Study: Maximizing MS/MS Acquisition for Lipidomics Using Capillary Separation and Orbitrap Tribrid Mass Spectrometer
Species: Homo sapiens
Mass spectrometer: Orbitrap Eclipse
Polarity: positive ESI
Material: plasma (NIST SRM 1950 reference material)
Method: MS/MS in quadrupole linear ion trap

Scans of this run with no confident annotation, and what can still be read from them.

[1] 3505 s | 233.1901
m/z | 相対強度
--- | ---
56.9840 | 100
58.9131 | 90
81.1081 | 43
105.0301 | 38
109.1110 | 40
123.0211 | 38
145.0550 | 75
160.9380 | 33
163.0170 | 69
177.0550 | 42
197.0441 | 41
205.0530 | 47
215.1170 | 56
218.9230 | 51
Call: Best ion formula, uncertain: C16H25O+. Much of the strong signal is not assigned to this ion.

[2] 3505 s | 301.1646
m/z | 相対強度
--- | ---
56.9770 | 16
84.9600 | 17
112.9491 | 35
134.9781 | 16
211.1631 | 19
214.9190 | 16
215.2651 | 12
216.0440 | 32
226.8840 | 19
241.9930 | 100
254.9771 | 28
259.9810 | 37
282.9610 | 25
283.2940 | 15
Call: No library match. Formula: undetermined.

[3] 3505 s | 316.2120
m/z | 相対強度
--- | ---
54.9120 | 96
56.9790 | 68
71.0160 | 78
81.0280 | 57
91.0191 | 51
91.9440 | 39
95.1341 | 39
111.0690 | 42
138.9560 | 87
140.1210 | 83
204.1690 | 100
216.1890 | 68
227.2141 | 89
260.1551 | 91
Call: Best ion formula, uncertain: C16H30NO5+. A better scan would help confirm this. Much of the strong signal is not assigned to this ion.

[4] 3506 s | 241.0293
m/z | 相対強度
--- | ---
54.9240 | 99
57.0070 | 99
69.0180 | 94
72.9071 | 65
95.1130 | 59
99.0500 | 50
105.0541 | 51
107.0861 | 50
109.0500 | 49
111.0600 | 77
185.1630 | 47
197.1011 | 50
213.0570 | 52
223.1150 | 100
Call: Best ion formula, uncertain: C12H10NaO2S+. This ion alone may not settle the call. Much of the strong signal is not assigned to this ion.

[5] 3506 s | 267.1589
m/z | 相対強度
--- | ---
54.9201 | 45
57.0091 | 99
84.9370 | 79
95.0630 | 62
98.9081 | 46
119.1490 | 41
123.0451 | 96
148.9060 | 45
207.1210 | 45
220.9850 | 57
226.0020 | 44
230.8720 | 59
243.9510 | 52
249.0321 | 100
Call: Best ion formula, uncertain: C15H23O4+. Much of the strong signal is not assigned to this ion.

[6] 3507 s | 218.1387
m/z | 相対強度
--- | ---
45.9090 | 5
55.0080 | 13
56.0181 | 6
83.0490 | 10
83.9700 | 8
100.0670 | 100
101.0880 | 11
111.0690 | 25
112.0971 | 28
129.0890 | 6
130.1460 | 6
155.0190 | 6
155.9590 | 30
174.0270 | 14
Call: Best ion formula, uncertain: C10H20NO4+. Much of the strong signal is not assigned to this ion.

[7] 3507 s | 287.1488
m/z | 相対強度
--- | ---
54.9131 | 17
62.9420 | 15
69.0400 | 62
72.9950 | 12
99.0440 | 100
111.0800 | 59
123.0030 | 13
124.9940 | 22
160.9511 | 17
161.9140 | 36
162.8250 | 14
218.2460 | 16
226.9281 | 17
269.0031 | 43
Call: Best ion formula, uncertain: C14H23O6+. Much of the strong signal is not assigned to this ion.

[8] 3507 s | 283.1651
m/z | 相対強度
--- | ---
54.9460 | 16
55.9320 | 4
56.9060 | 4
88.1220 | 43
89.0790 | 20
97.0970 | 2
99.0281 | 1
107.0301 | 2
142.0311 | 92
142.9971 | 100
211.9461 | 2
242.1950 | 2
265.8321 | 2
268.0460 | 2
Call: Best ion formula, uncertain: C14H23N2O4+. A better scan would help confirm this. Much of the strong signal is not assigned to this ion.

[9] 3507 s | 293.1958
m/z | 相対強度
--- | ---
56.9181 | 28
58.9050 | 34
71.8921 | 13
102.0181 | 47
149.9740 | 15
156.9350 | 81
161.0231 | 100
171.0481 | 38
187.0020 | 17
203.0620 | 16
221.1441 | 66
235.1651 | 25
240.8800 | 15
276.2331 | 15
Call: Best ion formula, uncertain: C14H29O6+. Much of the strong signal is not assigned to this ion.

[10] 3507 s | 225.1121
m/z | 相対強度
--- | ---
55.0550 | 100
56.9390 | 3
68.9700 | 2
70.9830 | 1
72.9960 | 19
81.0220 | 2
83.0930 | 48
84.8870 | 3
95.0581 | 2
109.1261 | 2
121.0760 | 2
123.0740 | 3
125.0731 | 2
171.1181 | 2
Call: C12H17O4+; most likely C12H16O4 as [M+H]+. No structure assigned. A better scan would help confirm this.
Possible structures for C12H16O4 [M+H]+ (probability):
  (2-prop-2-enoyloxycyclohexyl) prop-2-enoate, C=CC(=O)OC1CCCCC1OC(=O)C=C: 0.15
  (4-prop-2-enoyloxycyclohexyl) prop-2-enoate, C=CC(=O)OC1CCC(OC(=O)C=C)CC1: 0.07
  (3-prop-2-enoyloxycyclohexyl) prop-2-enoate, C=CC(=O)OC1CCCC(OC(=O)C=C)C1: 0.03
  none of these: 0.75
Assigned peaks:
  55.0550 C4H7+

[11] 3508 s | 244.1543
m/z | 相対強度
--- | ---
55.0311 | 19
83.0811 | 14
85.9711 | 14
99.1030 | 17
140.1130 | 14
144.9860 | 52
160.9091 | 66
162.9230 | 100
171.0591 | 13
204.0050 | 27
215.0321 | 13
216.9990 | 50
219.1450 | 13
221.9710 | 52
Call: Best ion formula, uncertain: C12H22NO4+. Much of the strong signal is not assigned to this ion.

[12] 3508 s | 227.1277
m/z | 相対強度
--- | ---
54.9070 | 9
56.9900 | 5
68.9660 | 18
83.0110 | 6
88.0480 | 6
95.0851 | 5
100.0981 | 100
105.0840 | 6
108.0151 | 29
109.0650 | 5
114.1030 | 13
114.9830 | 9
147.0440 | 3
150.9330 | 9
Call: The ion is C12H19O4+. A better scan would help confirm this. Much of the strong signal is not assigned to this ion.

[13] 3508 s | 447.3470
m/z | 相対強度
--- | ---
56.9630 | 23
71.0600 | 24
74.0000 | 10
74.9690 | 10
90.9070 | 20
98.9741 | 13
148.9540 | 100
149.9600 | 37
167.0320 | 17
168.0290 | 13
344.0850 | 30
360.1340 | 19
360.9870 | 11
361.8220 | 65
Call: Best ion formula, uncertain: C28H47O4+. Much of the strong signal is not assigned to this ion.

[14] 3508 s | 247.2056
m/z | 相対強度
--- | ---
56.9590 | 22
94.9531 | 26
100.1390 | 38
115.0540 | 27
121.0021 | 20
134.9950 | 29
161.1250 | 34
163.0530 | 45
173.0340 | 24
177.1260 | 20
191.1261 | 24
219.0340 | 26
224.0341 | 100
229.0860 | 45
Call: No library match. Formula: undetermined.

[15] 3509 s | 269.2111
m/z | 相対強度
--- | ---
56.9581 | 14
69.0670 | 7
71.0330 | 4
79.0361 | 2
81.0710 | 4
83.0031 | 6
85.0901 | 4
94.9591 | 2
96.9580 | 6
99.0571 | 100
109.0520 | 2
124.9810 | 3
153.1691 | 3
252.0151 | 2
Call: Best ion formula, uncertain: C16H29O3+. This ion alone may not settle the call. Much of the strong signal is not assigned to this ion.

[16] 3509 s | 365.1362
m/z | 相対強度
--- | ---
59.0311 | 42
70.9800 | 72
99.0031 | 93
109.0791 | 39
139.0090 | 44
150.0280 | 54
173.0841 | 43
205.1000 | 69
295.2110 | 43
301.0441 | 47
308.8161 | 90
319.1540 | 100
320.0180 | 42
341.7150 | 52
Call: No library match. Formula: undetermined.

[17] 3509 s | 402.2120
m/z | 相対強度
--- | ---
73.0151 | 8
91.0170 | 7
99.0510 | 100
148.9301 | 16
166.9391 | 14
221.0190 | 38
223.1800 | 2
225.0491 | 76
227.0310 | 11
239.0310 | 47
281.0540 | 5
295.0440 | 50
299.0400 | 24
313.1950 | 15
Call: Likely siloxane background ion. A better scan would help confirm this.

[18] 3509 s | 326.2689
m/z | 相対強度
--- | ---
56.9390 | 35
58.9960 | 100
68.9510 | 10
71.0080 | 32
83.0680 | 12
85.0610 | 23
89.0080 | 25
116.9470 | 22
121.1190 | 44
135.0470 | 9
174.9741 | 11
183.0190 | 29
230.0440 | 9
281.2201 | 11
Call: Best ion formula, uncertain: C19H36NO3+. Much of the strong signal is not assigned to this ion.

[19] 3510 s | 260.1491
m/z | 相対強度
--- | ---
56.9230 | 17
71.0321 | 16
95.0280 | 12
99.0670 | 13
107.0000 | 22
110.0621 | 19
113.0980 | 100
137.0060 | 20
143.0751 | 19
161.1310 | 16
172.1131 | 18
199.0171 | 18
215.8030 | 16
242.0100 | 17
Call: Best ion formula, uncertain: C12H22NO5+. Much of the strong signal is not assigned to this ion.

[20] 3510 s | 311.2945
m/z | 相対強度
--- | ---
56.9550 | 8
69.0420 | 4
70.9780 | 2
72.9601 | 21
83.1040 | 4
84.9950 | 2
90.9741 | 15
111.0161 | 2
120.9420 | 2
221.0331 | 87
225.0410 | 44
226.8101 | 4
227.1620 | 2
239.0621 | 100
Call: Best ion formula, uncertain: C20H39O2+. Much of the strong signal is not assigned to this ion.

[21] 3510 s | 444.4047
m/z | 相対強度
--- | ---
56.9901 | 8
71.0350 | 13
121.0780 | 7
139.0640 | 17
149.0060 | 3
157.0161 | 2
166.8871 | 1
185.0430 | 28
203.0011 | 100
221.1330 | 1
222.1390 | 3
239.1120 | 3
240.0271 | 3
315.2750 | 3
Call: The ion is C26H54NO4+. A better scan would help confirm this. Much of the strong signal is not assigned to this ion.

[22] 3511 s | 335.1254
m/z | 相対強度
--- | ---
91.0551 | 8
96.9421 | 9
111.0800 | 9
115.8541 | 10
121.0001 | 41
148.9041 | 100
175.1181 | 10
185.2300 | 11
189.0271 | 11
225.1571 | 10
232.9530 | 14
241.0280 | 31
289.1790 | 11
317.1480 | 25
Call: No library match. Formula: undetermined.

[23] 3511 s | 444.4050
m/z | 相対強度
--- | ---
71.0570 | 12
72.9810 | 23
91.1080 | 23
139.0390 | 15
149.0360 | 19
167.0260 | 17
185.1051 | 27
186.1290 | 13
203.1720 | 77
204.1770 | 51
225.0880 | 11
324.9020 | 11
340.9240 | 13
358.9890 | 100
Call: The ion is C26H54NO4+. A better scan would help confirm this. Much of the strong signal is not assigned to this ion.

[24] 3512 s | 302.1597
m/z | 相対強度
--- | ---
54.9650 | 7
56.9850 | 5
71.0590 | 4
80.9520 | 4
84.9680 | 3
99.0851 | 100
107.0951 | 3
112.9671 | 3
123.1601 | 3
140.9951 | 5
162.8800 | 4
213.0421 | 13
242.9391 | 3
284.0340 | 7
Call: The ion is C14H24NO6+. A better scan would help confirm this. Much of the strong signal is not assigned to this ion.

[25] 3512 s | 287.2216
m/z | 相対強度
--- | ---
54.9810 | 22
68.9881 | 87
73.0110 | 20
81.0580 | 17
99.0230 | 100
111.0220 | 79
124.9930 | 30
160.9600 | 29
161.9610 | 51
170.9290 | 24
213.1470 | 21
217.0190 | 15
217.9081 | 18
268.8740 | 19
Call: Best ion formula, uncertain: C16H31O4+. Much of the strong signal is not assigned to this ion.

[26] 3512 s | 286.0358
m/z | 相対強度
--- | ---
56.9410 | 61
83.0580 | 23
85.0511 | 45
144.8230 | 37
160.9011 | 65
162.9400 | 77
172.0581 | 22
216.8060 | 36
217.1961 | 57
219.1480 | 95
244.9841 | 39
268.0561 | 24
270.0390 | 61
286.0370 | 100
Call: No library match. Formula: undetermined.

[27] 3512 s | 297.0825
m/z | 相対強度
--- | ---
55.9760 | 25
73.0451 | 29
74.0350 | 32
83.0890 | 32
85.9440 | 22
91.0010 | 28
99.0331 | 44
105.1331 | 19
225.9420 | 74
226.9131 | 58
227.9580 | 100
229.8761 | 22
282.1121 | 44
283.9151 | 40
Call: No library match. Formula: undetermined.

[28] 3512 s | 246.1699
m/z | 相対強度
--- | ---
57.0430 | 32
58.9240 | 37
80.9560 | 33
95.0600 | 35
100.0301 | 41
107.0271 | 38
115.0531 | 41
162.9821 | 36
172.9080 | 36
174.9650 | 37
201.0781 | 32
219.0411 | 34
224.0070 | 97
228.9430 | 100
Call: Best ion formula, uncertain: C12H24NO4+. Much of the strong signal is not assigned to this ion.

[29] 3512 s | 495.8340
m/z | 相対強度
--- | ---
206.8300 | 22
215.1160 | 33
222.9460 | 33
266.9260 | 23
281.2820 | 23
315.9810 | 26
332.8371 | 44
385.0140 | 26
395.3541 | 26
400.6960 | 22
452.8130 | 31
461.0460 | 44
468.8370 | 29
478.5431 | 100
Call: Likely inorganic or metal-containing ion.
